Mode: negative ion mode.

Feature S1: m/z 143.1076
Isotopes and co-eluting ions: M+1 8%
59.0135	100	C2H3O2- (loss of C6H12)
143.1073	52	precursor
80.9165	5
Result: Ion C8H15O2-, likely [M-H]- of C8H16O2; structure open. Retention 1261 s. Energy setting: 35.
Possible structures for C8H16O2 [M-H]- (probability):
  Hexyl acetate, CCCCCCOC(C)=O 0.15
  octanoate, CCCCCCCC(=O)O 0.10
  not listed 0.75

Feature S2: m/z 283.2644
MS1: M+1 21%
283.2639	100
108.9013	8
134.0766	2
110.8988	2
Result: Best ion formula, uncertain: C18H35O2-. A better scan would help confirm this. Retention 1261 s. Energy setting: 35.

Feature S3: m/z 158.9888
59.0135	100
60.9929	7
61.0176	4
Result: Tentative formulas, best first: C3H8ClO3S- 0.13. Retention 1261 s. Energy setting: 35.

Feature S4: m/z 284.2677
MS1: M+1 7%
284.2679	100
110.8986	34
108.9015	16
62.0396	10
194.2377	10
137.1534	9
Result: Best ion formula, uncertain: C18H35O2-. What was isolated is the M+1 isotope of that ion. Retention 1262 s. Energy setting: 35.

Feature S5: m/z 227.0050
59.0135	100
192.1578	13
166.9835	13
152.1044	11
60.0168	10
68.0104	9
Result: Tentative formulas, best first: C6H11O5S2- 0.30. The spectrum may be mixed. Retention 1262 s. Energy setting: 35.

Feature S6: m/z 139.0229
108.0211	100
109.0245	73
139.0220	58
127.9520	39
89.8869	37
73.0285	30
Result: Composition C6H4NO3-; not identified further. What was isolated is the M+1 isotope of that ion. Retention 1262 s. Energy setting: 35.

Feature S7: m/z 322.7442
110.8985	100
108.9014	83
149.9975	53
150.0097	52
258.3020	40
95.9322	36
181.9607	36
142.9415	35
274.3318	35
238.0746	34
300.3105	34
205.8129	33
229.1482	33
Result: Reads as inorganic or metal-containing ion. A better scan would help confirm this. Retention 1262 s. Energy setting: 35.

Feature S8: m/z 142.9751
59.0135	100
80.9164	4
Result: Best ion formula, uncertain: C2H4ClO5-. This ion alone may not settle the call. The spectrum may be mixed. Retention 1263 s. Energy setting: 35.

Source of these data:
Organism or sample type: Vibrio cholerae
MS platform: Thermo Fusion Orbitrap
This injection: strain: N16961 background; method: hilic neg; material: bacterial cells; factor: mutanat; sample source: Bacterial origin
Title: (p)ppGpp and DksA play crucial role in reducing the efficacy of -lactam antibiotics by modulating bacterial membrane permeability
